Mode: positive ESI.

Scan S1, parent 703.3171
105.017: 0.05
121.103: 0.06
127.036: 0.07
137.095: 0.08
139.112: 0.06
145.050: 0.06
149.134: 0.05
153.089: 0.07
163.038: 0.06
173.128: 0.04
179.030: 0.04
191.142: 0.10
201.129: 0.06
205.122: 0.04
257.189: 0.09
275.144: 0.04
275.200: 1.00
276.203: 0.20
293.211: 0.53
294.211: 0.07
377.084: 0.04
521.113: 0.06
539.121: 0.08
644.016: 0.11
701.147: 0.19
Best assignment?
Small ions: 139.112 C9H15O+. Observed at 4.8 min.

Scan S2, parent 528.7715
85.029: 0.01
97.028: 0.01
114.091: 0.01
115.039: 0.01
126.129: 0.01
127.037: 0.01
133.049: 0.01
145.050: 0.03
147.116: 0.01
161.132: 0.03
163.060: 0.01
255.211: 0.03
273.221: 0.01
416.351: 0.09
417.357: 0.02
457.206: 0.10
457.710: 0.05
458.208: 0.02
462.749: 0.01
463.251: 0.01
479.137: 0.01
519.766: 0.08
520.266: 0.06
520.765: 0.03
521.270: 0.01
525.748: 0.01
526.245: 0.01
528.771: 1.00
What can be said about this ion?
Small ions: 161.132 C12H17+, 147.116 C11H15+, 115.039 C5H7O3+, 114.091 C6H12NO+, 97.028 C5H5O2+. Observed at 4.5 min.

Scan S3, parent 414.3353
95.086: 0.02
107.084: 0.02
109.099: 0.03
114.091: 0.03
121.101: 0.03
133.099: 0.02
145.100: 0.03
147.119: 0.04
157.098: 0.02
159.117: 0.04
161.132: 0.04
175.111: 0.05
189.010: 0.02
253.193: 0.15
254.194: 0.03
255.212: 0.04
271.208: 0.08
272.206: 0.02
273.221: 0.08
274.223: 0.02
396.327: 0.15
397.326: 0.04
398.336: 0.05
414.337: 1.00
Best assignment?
Tentative composition C27H44NO2+. A better scan would help confirm this. Confidence 0.68. Observed at 4.5 min.
Fragment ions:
414.337 C27H44NO2+ (precursor)
396.327 C27H42NO+ (loss of H2O)
273.221 C19H29O+
253.193 C19H25+
175.111 C12H15O+
161.132 C12H17+
159.117 C12H15+
121.101 C9H13+
114.091 C6H12NO+
107.084 C8H11+
95.086 C7H11+
Candidates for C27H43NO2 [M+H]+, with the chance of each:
Solasodine, CC1CCC2(NC1)OC1CC3C4CC=C5CC(O)CCC5(C)C4CCC3(C)C1C2C, p=0.30
something else, p=0.70

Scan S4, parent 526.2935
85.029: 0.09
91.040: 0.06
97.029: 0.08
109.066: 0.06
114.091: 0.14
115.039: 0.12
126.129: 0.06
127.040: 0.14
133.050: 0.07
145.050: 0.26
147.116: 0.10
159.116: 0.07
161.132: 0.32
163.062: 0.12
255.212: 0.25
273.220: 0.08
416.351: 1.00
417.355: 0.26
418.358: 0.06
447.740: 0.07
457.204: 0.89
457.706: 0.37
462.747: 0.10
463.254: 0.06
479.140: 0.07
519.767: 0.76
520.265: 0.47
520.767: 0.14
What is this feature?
Small ions: 161.132 C12H17+, 115.039 C5H7O3+, 114.091 C6H12NO+. Observed at 4.5 min.

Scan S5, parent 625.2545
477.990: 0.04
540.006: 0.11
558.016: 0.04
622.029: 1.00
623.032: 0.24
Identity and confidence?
Tentative composition C36H37N2O8+. Much of the strong signal is not assigned to this ion. Observed at 5.4 min.

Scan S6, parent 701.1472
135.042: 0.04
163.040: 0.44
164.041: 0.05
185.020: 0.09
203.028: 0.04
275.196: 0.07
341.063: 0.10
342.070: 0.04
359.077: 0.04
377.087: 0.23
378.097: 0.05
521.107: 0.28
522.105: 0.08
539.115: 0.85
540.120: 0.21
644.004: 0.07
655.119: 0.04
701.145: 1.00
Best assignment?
Tentatively 3,4,5-tricaffeoylquinic acid, O=C(C=Cc1ccc(O)c(O)c1)OC1CC(O)(C(=O)O)CC(OC(=O)C=Cc2ccc(O)c(O)c2)C1OC(=O)C=Cc1ccc(O)c(O)c1 (C34H30O15, [M+Na]+). Confidence 0.51. Observed at 4.6 min.
Fragment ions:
701.145 C34H30NaO15+ (precursor)
521.107 C27H21O11+
377.087 C18H17O9+
185.020 C9H6NaO3+
135.042 C6H8NaO2+
Candidates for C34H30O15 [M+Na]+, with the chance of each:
3,4,5-tricaffeoylquinic acid, O=C(C=Cc1ccc(O)c(O)c1)OC1CC(O)(C(=O)O)CC(OC(=O)C=Cc2ccc(O)c(O)c2)C1OC(=O)C=Cc1ccc(O)c(O)c1, p=0.51
1,3,5-Tricaffeoylquinic acid, O=C(C=Cc1ccc(O)c(O)c1)OC1CC(OC(=O)C=Cc2ccc(O)c(O)c2)(C(=O)O)CC(OC(=O)C=Cc2ccc(O)c(O)c2)C1O, p=0.11
O=C(C=Cc1ccc(O)c(O)c1)OC1CC(OC(=O)C=Cc2ccc(O)c(O)c2)(C(=O)O)CC(O)C1OC(=O)C=Cc1ccc(O)c(O)c1, p=0.05
O=C(C=Cc1ccc(O)c(O)c1)OC1CCC(O)(C(=O)O)C(OC(=O)C=Cc2ccc(O)c(O)c2)C1OC(=O)C=Cc1ccc(O)c(O)c1, p=0.05
something else, p=0.28

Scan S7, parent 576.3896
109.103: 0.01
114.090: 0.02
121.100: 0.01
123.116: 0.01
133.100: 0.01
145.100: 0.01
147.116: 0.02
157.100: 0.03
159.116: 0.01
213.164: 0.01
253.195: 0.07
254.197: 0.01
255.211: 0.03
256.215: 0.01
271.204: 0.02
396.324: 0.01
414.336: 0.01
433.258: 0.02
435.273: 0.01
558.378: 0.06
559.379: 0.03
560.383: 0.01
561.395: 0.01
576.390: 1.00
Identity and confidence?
[M+H]+ of C33H53NO7; a weak lead is 3beta-{O-glucopyranosyloxy}-22alphaN-spirosol-5-ene, CC1CCC2(NC1)OC1CC3C4CC=C5CC(OC6OC(CO)C(O)C(O)C6O)CCC5(C)C4CCC3(C)C1C2C or something close to it. Confidence 0.55. Observed at 4.5 min.
Fragment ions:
576.390 C33H54NO7+ (precursor)
558.378 C33H52NO6+ (loss of H2O)
435.273 C25H39O6+
433.258 C25H37O6+
414.336 C27H44NO2+
396.324 C27H42NO+
271.204 C19H27O+
255.211 C19H27+
253.195 C19H25+
213.164 C16H21+
159.116 C12H15+
147.116 C11H15+
145.100 C11H13+
133.100 C10H13+
123.116 C9H15+
121.100 C9H13+
114.090 C6H12NO+
Candidates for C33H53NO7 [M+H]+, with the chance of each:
3beta-{O-glucopyranosyloxy}-22alphaN-spirosol-5-ene, CC1CCC2(NC1)OC1CC3C4CC=C5CC(OC6OC(CO)C(O)C(O)C6O)CCC5(C)C4CCC3(C)C1C2C, p=0.55
something else, p=0.45

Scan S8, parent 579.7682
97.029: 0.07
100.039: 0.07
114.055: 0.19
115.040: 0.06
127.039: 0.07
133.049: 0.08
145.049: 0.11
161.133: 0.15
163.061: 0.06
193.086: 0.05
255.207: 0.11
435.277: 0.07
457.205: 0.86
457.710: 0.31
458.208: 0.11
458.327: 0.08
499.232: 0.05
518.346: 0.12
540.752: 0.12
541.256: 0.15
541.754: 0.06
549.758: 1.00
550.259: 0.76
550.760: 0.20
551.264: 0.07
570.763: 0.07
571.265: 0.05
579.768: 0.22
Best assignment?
Losses from the precursor: CH2O to 549.758. Small ions: 161.133 C12H17+, 115.040 C5H7O3+, 114.055 C5H8NO2+, 100.039 C4H6NO2+, 97.029 C5H5O2+. Observed at 4.6 min.

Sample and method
Source given for the study: food metagenome
MS platform: maXis
Material: food
Method: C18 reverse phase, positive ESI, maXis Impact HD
Extract: ethanol-water
Title: GFOP - Food - Plate1-26;28
